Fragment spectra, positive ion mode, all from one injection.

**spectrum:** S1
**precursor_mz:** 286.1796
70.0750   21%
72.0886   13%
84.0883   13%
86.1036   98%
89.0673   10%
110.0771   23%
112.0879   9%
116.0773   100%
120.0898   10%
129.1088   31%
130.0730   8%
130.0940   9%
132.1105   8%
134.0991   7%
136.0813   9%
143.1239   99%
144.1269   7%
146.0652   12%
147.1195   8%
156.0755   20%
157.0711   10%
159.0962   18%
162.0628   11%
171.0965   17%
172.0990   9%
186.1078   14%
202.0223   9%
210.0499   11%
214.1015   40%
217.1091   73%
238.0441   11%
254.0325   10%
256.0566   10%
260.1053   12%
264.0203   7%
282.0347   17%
Best ion formula, uncertain: C13H24N3O4+. This scan alone may not settle the call. Much of the strong signal is not assigned to this ion. RT 171 s.

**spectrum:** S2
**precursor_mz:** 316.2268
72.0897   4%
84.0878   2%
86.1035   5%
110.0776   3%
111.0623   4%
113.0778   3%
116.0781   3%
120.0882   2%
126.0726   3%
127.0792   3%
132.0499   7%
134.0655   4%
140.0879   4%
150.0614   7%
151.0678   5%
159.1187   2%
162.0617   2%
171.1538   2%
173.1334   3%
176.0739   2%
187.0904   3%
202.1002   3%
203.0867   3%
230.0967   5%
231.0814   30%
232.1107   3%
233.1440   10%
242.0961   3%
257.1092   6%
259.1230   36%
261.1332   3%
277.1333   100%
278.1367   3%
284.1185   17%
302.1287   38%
Best ion formula, uncertain: C15H30N3O4+. This scan alone may not settle the call. Much of the strong signal is not assigned to this ion. RT 172 s.

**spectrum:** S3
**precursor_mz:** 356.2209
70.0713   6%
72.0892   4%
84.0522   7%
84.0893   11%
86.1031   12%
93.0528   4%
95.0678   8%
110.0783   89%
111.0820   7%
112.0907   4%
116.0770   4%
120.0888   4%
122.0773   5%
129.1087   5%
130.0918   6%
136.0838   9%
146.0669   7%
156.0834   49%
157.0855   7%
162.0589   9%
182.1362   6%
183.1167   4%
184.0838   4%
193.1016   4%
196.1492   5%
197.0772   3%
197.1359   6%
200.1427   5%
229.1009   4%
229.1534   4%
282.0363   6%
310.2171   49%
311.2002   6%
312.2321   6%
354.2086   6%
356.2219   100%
Ion formula C17H30N3O5+; adduct and structure open. This scan alone may not settle the call. Much of the strong signal is not assigned to this ion. RT 173 s.

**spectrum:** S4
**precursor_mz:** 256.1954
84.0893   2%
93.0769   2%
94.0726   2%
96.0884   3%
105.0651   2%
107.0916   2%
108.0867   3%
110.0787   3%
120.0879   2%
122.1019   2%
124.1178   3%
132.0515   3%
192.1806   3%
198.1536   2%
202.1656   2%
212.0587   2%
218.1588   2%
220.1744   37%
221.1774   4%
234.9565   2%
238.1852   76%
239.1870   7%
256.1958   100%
Mass differences fit H2O to 238.1852, 2 H2O to 220.1744. No formula scored well. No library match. RT 178 s.

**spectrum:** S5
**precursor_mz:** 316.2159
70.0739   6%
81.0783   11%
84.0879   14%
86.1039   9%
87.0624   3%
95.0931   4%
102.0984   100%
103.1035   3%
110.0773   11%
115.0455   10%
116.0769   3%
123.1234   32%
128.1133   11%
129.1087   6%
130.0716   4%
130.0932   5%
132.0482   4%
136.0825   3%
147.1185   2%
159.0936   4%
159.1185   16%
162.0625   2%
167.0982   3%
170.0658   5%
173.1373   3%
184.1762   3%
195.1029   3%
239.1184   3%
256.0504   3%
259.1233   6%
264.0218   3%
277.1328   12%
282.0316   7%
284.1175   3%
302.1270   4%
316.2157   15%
Best ion formula, uncertain: C16H30NO5+. This scan alone may not settle the call. Much of the strong signal is not assigned to this ion. RT 178 s.

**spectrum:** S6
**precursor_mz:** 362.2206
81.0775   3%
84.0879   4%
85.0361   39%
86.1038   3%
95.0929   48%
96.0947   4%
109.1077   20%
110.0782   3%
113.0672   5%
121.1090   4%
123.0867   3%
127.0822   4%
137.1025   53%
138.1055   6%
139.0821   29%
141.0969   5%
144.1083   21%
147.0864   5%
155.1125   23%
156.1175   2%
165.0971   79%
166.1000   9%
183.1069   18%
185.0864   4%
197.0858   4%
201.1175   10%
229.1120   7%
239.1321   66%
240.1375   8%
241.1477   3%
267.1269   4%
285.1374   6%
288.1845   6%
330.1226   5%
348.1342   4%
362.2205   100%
Best ion formula, uncertain: C17H32NO7+. RT 178 s.

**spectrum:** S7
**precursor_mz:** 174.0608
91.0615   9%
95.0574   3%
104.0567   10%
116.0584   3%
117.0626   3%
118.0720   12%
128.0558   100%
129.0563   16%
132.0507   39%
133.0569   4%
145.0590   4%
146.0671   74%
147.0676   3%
Best ion formula, uncertain: C7H12NO2S+. This ion alone may not settle the call. RT 183 s.

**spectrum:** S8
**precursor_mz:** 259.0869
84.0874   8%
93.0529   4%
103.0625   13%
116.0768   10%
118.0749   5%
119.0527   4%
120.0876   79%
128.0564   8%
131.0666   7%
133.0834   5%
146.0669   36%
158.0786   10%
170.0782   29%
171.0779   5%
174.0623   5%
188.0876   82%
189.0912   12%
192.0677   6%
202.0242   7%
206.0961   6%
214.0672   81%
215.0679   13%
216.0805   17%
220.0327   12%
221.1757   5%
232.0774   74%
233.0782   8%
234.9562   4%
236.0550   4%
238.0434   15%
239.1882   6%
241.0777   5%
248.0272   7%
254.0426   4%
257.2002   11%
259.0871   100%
Mass differences fit HCN to 232.0774, HNCO to 216.0805, CH3NO to 214.0672. No formula scored well. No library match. RT 183 s.

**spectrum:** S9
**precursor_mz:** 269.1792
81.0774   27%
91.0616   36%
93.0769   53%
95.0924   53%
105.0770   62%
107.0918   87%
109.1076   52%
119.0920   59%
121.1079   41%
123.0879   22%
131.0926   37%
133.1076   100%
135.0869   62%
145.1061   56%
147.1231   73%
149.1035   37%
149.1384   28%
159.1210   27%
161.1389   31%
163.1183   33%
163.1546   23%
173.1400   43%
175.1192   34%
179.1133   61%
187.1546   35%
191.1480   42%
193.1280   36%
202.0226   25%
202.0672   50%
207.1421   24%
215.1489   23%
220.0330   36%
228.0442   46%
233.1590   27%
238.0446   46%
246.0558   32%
Mass differences fit 2 H2O to 233.1590, 3 H2O to 215.1489. No formula scored well. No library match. RT 186 s.

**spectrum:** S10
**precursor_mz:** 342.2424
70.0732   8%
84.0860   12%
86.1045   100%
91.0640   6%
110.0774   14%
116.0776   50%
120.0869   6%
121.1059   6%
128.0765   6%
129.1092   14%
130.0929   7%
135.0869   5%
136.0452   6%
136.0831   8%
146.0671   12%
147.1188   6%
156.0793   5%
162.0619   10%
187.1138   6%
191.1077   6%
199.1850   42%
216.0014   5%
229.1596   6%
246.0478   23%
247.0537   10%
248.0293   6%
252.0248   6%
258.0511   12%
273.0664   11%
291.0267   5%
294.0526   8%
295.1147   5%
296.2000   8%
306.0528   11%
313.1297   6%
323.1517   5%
Best ion formula, uncertain: C17H32N3O4+. Much of the strong signal is not assigned to this ion. RT 186 s.

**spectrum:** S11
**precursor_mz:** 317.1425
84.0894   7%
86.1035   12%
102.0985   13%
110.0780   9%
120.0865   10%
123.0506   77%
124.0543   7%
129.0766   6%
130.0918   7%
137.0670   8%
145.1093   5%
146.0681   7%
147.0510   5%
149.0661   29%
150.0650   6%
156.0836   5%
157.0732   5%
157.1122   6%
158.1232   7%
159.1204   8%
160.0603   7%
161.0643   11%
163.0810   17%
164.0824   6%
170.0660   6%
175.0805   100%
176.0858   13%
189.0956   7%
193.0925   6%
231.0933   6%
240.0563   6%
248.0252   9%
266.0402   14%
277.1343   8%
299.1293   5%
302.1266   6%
Best ion formula, uncertain: C18H21O5+. This scan alone may not settle the call. Much of the strong signal is not assigned to this ion. RT 187 s.

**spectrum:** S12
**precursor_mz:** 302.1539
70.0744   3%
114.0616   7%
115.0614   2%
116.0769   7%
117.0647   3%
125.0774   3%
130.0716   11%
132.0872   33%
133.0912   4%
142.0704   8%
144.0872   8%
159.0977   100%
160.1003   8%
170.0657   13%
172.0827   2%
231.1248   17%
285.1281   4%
Best ion formula, uncertain: C16H20N3O3+. This scan alone may not settle the call. Much of the strong signal is not assigned to this ion. RT 190 s.

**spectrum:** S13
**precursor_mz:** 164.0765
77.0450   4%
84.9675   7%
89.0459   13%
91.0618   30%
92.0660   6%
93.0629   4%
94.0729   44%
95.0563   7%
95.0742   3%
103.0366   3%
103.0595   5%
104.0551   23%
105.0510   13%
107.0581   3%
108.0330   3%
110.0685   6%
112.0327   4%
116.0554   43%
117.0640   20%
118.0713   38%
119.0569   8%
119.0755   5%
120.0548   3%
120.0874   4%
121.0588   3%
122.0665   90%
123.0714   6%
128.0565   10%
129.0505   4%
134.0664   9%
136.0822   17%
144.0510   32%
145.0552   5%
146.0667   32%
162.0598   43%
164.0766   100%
Mass differences fit H2O to 146.0667, C2H2O to 122.0665, CH2O2 to 118.0713, C2H4O2 to 104.0551. No formula scored well. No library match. RT 192 s.

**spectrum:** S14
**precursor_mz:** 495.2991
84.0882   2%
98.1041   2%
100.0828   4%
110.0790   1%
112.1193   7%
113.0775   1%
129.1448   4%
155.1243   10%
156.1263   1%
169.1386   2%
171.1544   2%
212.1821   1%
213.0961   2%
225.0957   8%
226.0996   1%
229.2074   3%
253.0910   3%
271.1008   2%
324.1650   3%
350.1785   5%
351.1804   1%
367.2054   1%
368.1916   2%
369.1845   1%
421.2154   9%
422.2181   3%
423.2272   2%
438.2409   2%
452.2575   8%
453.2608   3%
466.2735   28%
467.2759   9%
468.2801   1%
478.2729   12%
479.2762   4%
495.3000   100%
C28H39N4O4+; most likely C28H38N4O4 as [M+H]+. No structure assigned. Likely class: Macrolactams. Estimated probability 0.77. RT 194 s.
Candidates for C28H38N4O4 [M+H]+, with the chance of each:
17% O=C1CC2NCCCNCCCCN(CCCN1)C(=O)CCc1ccc(O)c(c1)Oc1ccc2cc1 (in silico)
83% not listed
Peak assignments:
m/z 271.1008 C17H11N4+
m/z 350.1785 C22H24NO3+ loss of C6H15N3O
m/z 421.2154 C25H29N2O4+ loss of C3H10N2
m/z 423.2272 C25H31N2O4+ loss of C3H8N2
m/z 438.2409 C25H32N3O4+ loss of C3H7N
m/z 452.2575 C26H34N3O4+ loss of C2H5N
m/z 466.2735 C27H36N3O4+ loss of CH3N
m/z 478.2729 C28H36N3O4+ loss of NH3
m/z 495.3000 precursor

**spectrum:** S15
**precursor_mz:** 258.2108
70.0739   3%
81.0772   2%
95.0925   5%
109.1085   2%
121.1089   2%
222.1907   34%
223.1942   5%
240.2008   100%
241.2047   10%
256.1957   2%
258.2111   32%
Mass differences fit H2O to 240.2008, 2 H2O to 222.1907. No formula scored well. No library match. RT 197 s.

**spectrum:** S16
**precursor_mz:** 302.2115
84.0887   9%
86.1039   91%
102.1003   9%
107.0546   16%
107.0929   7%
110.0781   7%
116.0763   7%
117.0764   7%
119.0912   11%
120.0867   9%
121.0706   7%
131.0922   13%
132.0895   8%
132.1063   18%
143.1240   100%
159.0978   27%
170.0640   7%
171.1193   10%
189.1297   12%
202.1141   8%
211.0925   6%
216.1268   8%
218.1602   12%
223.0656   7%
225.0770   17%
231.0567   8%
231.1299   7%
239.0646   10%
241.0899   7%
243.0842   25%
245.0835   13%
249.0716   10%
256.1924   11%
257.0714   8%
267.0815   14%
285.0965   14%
Best ion formula, uncertain: C14H28N3O4+. This scan alone may not settle the call. Much of the strong signal is not assigned to this ion. RT 201 s.

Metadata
Source: Mus musculus
MS platform: impact
Sample: treatment: Trypanosoma cruzi infection (CL+Luc); health: Chagas disease (infected); time: day 14 post-infection; method: LC-MS C18 positive ESI, maXis Impact; infection phase: post; material: feces; extract: 50% methanol; latitude and longitude as deposited: 32.84 N, 117.26 W
Accession: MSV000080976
